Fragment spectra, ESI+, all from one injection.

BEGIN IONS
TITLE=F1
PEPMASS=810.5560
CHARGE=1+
57.070 15 C4H9+
71.086 33 C5H11+
73.065 3
85.101 19 C6H13+
87.044 30 C4H7O2+
89.060 100 C4H9O2+
107.070 2
121.065 11 C8H9O+
131.070 9 C6H11O3+
133.086 59 C6H13O3+
135.080 3
147.080 9 C10H11O+
149.096 4 C10H13O+
163.112 4
165.091 6 C10H13O2+
175.097 6 C8H15O4+
177.112 14 C8H17O4+
193.122 2
247.205 20 C17H27O+
273.222 2
289.252 3
291.231 20 C19H31O2+
335.259 2
END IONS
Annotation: [M+NH4]+ of C41H76O14; a weak lead is CCCCCCCCCc1ccc(OCCOCCOCCOCCOCCOCCOCCOCCOCCOCCOCCOCCOCCO)cc1 or something close to it. Retention 407 s.
Ranked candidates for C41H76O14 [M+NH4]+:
  CCCCCCCCCc1ccc(OCCOCCOCCOCCOCCOCCOCCOCCOCCOCCOCCOCCOCCO)cc1, p=23%
  CCCCCCC(C)(C)c1ccc(OCCOCCOCCOCCOCCOCCOCCOCCOCCOCCOCCOCCOCCO)cc1, p=5%
  CCC(C)CCC(CC)c1ccc(OCCOCCOCCOCCOCCOCCOCCOCCOCCOCCOCCOCCOCCO)cc1, p=5%
  CCCCCC(C)(CC)c1ccc(OCCOCCOCCOCCOCCOCCOCCOCCOCCOCCOCCOCCOCCO)cc1, p=3%
  something else, p=64%

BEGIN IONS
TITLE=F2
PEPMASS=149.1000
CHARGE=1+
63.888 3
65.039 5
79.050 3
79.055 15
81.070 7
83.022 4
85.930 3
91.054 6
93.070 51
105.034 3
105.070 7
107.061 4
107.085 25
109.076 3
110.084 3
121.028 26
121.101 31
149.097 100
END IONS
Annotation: No confident match or formula. Retention 442 s.

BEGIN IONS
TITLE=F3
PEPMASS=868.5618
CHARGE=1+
57.070 7 C4H9+
59.050 4 C3H7O+
67.068 4
71.086 25 C5H11+
85.101 6 C6H13+
87.044 35 C4H7O2+
89.060 22 C4H9O2+
94.013 3
103.039 100 C4H7O3+
107.085 4
121.065 4
131.070 15 C6H11O3+
133.086 21 C6H13O3+
135.081 4
147.065 7 C6H11O4+
151.817 3
233.040 4
247.205 4 C17H27O+
291.231 16 C19H31O2+
308.247 4
344.659 4
364.129 4
419.766 4
441.754 3
725.041 4
END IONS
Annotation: [M+NH4]+ of C43H78O16; best candidate, uncertain: CCCCCCCCCc1ccc(OCCOCCOCCOCCOCCOCCOCCOCCOCCOCCOCCOCCOCCOCC(=O)O)cc1. Retention 410 s.
Ranked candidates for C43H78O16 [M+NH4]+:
  CCCCCCCCCc1ccc(OCCOCCOCCOCCOCCOCCOCCOCCOCCOCCOCCOCCOCCOCC(=O)O)cc1, p=63%
  CCC(C)CCC(CC)c1ccc(OCCOCCOCCOCCOCCOCCOCCOCCOCCOCCOCCOCCOCCOCC(=O)O)cc1, p=7%
  something else, p=30%

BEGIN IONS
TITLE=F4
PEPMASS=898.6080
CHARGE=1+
57.070 11 C4H9+
71.086 32 C5H11+
73.065 3
85.101 15 C6H13+
87.044 31 C4H7O2+
89.060 100 C4H9O2+
91.054 2
117.090 3
121.064 10 C8H9O+
131.070 10 C6H11O3+
133.086 64 C6H13O3+
135.080 3
147.081 5 C10H11O+
149.096 4 C10H13O+
163.112 4
165.090 5 C10H13O2+
175.096 3
177.112 13 C8H17O4+
221.138 4
247.205 21 C17H27O+
291.232 16 C19H31O2+
431.942 3
544.586 3
597.260 4
769.748 3
818.141 3
END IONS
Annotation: [M+NH4]+ of C45H84O16; a weak lead is CCCCCCCCCc1ccc(OCCOCCOCCOCCOCCOCCOCCOCCOCCOCCOCCOCCOCCOCCOCCO)cc1 or something close to it. Likely class: Phenol ethers. Retention 407 s.
Ranked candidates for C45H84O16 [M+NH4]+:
  CCCCCCCCCc1ccc(OCCOCCOCCOCCOCCOCCOCCOCCOCCOCCOCCOCCOCCOCCOCCO)cc1, p=38%
  CCCCCCCCCc1ccccc1OCCOCCOCCOCCOCCOCCOCCOCCOCCOCCOCCOCCOCCOCCOCCO, p=6%
  CCC(C)CCC(CC)c1ccc(OCCOCCOCCOCCOCCOCCOCCOCCOCCOCCOCCOCCOCCOCCOCCO)cc1, p=4%
  CCCCCCC(C)(C)c1ccc(OCCOCCOCCOCCOCCOCCOCCOCCOCCOCCOCCOCCOCCOCCOCCO)cc1, p=4%
  CCCCCC(C)(CC)c1ccc(OCCOCCOCCOCCOCCOCCOCCOCCOCCOCCOCCOCCOCCOCCOCCO)cc1, p=3%
  something else, p=45%

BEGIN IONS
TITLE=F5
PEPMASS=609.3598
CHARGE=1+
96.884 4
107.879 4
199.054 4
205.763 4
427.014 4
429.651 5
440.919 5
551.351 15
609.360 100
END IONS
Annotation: Ion formula C31H54NaO10+; adduct and structure open. Another ion of the same compound would help confirm this. Retention 414 s.

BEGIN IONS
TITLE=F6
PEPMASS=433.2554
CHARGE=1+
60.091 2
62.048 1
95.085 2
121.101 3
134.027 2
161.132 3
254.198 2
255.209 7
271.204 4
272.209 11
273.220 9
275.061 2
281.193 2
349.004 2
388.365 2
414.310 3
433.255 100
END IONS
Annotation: Losses from the precursor: C6H10O5 to 271.204. Fragments with one fitting formula: 161.132 C12H17+, 121.101 C9H13+, 95.085 C7H11+. Retention 418 s.

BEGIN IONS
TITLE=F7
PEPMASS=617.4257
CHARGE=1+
57.070 20 C4H9+ from *CCCC
71.086 42 C5H11+ from *CCCCC
85.101 10 C6H13+ from *CCCCCC
87.044 12 C4H7O2+
89.060 100 C4H9O2+ from *CCOCCO
91.960 4
121.065 24 C8H9O+
133.086 51 C6H13O3+ from *CCOCCOCCO
147.080 9 C10H11O+
149.097 6 C10H13O+
165.091 11 C10H13O2+
177.112 6 C8H17O4+ from *CCOCCOCCOCCO
247.206 21 C17H27O+ from *CCOc1ccc(CCCCCCCCC)cc1
252.036 5
262.300 5
291.231 22 C19H31O2+ from *CCOCCOc1ccc(CCCCCCCCC)cc1
464.848 6
515.058 6
END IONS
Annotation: [M+H]+ of C33H60O10, probably Nonoxynol-9, CCCCCCCCCc1ccc(OCCOCCOCCOCCOCCOCCOCCOCCOCCO)cc1. Likely class: Phenol ethers. Retention 413 s.
Ranked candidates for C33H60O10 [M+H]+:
  Nonoxynol-9, CCCCCCCCCc1ccc(OCCOCCOCCOCCOCCOCCOCCOCCOCCO)cc1, p=75%
  CCC(C)CC(C)(CC)c1ccc(OCCOCCOCCOCCOCCOCCOCCOCCOCCO)cc1, p=4%
  something else, p=21%

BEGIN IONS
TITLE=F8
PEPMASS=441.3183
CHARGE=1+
57.070 23 C4H9+
71.086 51 C5H11+
81.070 32 C6H9+
85.101 27 C6H13+
89.060 100
93.070 21 C7H9+
95.085 99 C7H11+
107.086 23 C8H11+
109.101 34 C8H13+
119.086 14 C9H11+
121.065 87 C8H9O+
121.101 23 C9H13+
123.117 13 C9H15+
133.086 54
133.101 17 C10H13+
135.117 29 C10H15+
137.132 25 C10H17+
139.111 17 C9H15O+
147.117 15 C11H15+
149.133 17 C11H17+
161.132 16 C12H17+
165.091 51 C10H13O2+
173.133 13 C13H17+
175.147 17 C13H19+
177.164 24 C13H21+
187.149 14 C14H19+
195.174 26 C13H23O+
203.180 15 C15H23+
209.117 13 C12H17O3+
227.179 18 C17H23+
229.194 34 C17H25+
245.192 13
247.205 23 C17H27O+
291.232 14 C19H31O2+
315.180 26 C16H27O6+
423.363 18
END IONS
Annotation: Best ion formula, uncertain: C25H45O6+. Another ion of the same compound would help confirm this. Retention 417 s.

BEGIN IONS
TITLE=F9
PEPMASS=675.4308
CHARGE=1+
57.070 7 C4H9+
71.086 25 C5H11+
85.101 12 C6H13+
87.044 53 C4H7O2+
89.060 26 C4H9O2+
103.039 100 C4H7O3+
121.065 7 C8H9O+
122.835 6
128.041 6
131.070 12 C6H11O3+
133.086 24 C6H13O3+
145.081 7
147.082 6
165.090 6 C10H13O2+
247.205 9 C17H27O+
291.230 9
304.923 6
405.163 6
580.995 8
END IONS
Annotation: [M+H]+ of C35H62O12; best candidate, uncertain: CCCCCCCCCc1ccc(OCCOCCOCCOCCOCCOCCOCCOCCOCCOCC(=O)O)cc1. Likely class: Phenol ethers. Retention 413 s.
Ranked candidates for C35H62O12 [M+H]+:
  CCCCCCCCCc1ccc(OCCOCCOCCOCCOCCOCCOCCOCCOCCOCC(=O)O)cc1, p=59%
  CCC(C)CCC(CC)c1ccc(OCCOCCOCCOCCOCCOCCOCCOCCOCCOCC(=O)O)cc1, p=4%
  something else, p=37%

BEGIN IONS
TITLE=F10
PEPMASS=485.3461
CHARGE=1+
51.973 3
57.070 24 C4H9+
71.086 41 C5H11+
85.101 22 C6H13+
87.044 9 C4H7O2+
89.060 100
93.070 8 C7H9+
121.065 67 C8H9O+
133.086 50
147.080 15 C10H11O+
165.091 44 C10H13O2+
177.112 7
209.118 7 C12H17O3+
247.206 19 C17H27O+
291.231 19 C19H31O2+
359.204 5
470.076 4
END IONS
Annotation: [M+H]+ of C27H48O7; a weak lead is CCCCCCCCCc1ccc(OCCOCCOCCOCCOCCOCCO)cc1 or something close to it. Likely class: Phenol ethers. Retention 416 s.
Ranked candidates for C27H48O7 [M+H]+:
  CCCCCCCCCc1ccc(OCCOCCOCCOCCOCCOCCO)cc1, p=32%
  CCCCCCC(C)(C)c1ccc(OCCOCCOCCOCCOCCOCCO)cc1, p=12%
  CCC(C)CCC(CC)c1ccc(OCCOCCOCCOCCOCCOCCO)cc1, p=4%
  something else, p=52%

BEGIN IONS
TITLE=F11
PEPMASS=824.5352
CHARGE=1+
57.070 10 C4H9+
59.050 6 C3H7O+
60.968 2
71.086 26 C5H11+
85.101 7 C6H13+
87.044 31 C4H7O2+
89.059 19 C4H9O2+
103.039 100 C4H7O3+
103.076 4 C5H11O2+
121.065 4 C8H9O+
131.070 11 C6H11O3+
133.086 18 C6H13O3+
143.986 3
147.065 6 C6H11O4+
147.080 4
165.091 3
172.040 3
247.206 7 C17H27O+
291.231 14 C19H31O2+
772.504 4
781.211 3
END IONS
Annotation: [M+NH4]+ of C41H74O15; best candidate, uncertain: CCCCCCCCCc1ccc(OCCOCCOCCOCCOCCOCCOCCOCCOCCOCCOCCOCCOCC(=O)O)cc1. Likely class: Phenol ethers. Retention 411 s.
Ranked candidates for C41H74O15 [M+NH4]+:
  CCCCCCCCCc1ccc(OCCOCCOCCOCCOCCOCCOCCOCCOCCOCCOCCOCCOCC(=O)O)cc1, p=64%
  CCC(C)CCC(CC)c1ccc(OCCOCCOCCOCCOCCOCCOCCOCCOCCOCCOCCOCCOCC(=O)O)cc1, p=6%
  CCCCCCCCc1ccc(OCCOCCOCCOCCOCCOCCOCCOCCOCCOCCOCCOCCOCC(=O)OC)cc1, p=3%
  something else, p=27%

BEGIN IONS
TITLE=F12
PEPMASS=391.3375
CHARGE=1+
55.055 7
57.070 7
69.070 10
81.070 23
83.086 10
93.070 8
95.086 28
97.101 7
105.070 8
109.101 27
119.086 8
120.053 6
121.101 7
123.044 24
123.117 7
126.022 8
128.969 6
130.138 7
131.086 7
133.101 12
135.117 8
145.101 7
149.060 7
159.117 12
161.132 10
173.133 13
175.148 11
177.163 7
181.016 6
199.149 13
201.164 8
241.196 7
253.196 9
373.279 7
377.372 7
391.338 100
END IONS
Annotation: Fragments with one fitting formula: 173.133 C13H17+, 161.132 C12H17+, 159.117 C12H15+, 145.101 C11H13+, 135.117 C10H15+, 133.101 C10H13+, 131.086 C10H11+, 123.117 C9H15+, 123.044 C7H7O2+, 121.101 C9H13+, 119.086 C9H11+, 109.101 C8H13+, 105.070 C8H9+, 97.101 C7H13+, 95.086 C7H11+, 93.070 C7H9+, 83.086 C6H11+, 81.070 C6H9+, 69.070 C5H9+, 57.070 C4H9+, 55.055 C4H7+. Retention 402 s.

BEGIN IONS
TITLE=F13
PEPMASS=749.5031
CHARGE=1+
57.070 12 C4H9+
71.086 43 C5H11+
85.101 27 C6H13+
87.044 38 C4H7O2+
89.060 100 C4H9O2+
121.065 7 C8H9O+
133.086 64 C6H13O3+
147.080 10 C10H11O+
177.113 9 C8H17O4+
205.822 7
247.205 11 C17H27O+
291.230 21 C19H31O2+
407.336 8 C22H47O6+
414.193 6
510.379 6
673.332 7
END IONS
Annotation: [M+H]+ of C39H72O13; best candidate, uncertain: CCCCCCCCCc1ccc(OCCOCCOCCOCCOCCOCCOCCOCCOCCOCCOCCOCCO)cc1. Retention 409 s.
Ranked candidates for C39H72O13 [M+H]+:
  CCCCCCCCCc1ccc(OCCOCCOCCOCCOCCOCCOCCOCCOCCOCCOCCOCCO)cc1, p=64%
  something else, p=36%

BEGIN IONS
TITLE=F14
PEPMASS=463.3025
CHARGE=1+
95.086 3 C7H11+
107.085 2 C8H11+
121.101 3 C9H13+
125.878 2
126.022 17
129.899 2
159.117 2 C12H15+
208.064 4
209.133 3 C16H17+
211.149 2
227.143 8 C16H19O+
319.241 4 C24H31+
337.253 10 C24H33O+
338.258 4
463.303 100 C27H43O6+ precursor
END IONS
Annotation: Best ion formula, uncertain: C27H43O6+. This scan alone may not settle the call. Retention 417 s.

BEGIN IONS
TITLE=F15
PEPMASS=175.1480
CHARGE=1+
69.070 4 C5H9+
79.054 3 C6H7+ (loss of C7H12)
81.070 21 C6H9+ (loss of C7H10)
91.054 7 C7H7+ (loss of C6H12)
92.900 14
95.086 5 C7H11+ (loss of C6H8)
105.070 17 C8H9+ (loss of C5H10)
107.086 4 C8H11+ (loss of C5H8)
119.086 40 C9H11+ (loss of C4H8)
133.101 35 C10H13+ (loss of C3H6)
133.927 21
147.116 24 C11H15+ (loss of C2H4)
151.938 57
173.132 4
175.148 100 C13H19+ precursor
END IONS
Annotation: Ion formula C13H19+; adduct and structure open. Retention 432 s.

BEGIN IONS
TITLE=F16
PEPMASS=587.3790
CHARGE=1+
57.070 6 C4H9+ from *CCCC
59.050 18 C3H7O+
66.980 4
71.086 29 C5H11+ from *CCCCC
85.101 16 C6H13+ from *CCCCCC
87.044 53 C4H7O2+
89.060 20 C4H9O2+
98.025 4
103.039 100 C4H7O3+ from *CCOCC(=O)O
106.879 4
121.065 19 C8H9O+
131.071 18 C6H11O3+
133.086 7 C6H13O3+
147.066 5
147.080 5 C10H11O+
148.997 5
149.095 5 C10H13O+
162.997 5
165.091 7 C10H13O2+
175.096 8 C8H15O4+
228.185 4
247.205 8 C17H27O+ from *CCOc1ccc(CCCCCCCCC)cc1
291.230 22
315.333 4
END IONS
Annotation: [M+H]+ of C31H54O10, probably CCCCCCCCCc1ccc(OCCOCCOCCOCCOCCOCCOCCOCC(=O)O)cc1. Likely class: Phenol ethers. Retention 414 s.
Ranked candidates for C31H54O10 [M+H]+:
  CCCCCCCCCc1ccc(OCCOCCOCCOCCOCCOCCOCCOCC(=O)O)cc1, p=74%
  something else, p=26%

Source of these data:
Sample origin: Mus musculus
Instrument: Q Exactive
Preparation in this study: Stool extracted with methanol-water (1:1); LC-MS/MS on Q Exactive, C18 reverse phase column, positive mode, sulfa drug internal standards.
Sample metadata: extract: methanol-water (1:1); latitude and longitude as deposited: 42.06 N, 87.67 W; time: surgery; method: C18 reverse phase, positive mode, Q Exactive; treatment: BBS (control); strain: C57BL/6N; material: stool; sleep: sleep deprivation
Project: ONR Primary - Stool
Tags: sleep, GNPS, ONR, Stool, Metabolomics
